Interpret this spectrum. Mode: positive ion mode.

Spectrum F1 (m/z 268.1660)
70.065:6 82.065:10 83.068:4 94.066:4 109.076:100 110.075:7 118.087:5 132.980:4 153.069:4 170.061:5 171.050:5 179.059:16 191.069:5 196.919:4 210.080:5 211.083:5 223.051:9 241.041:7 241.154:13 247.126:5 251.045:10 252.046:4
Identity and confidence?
Ion C13H22N3O3+, likely [M+H]+ of C13H21N3O3; structure open. A better scan would help confirm this. Confidence 0.76. RT = 229 s.
Assigned peaks: m/z 241.154 C12H21N2O3+; m/z 153.069 C12H9+; m/z 118.087 C5H12NO2+; m/z 109.076 C6H9N2+; m/z 82.065 C5H8N+; m/z 70.065 C4H8N+

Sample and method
Source: Pseudomonas aeruginosa
Mass spectrometer: impact
Study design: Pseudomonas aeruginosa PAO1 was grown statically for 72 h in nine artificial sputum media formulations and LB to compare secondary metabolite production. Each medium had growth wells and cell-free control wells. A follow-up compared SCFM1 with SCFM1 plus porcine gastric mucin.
Sample: time: 72 h; porcine gastric mucin % w/v: 1; medium: Cordwell artificial sputum medium; strain: PAO1; setting: static 24-well plate, 37 C
Title: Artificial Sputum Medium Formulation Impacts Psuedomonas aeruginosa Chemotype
Tags: artificial sputum medium, ASM, Biofilm
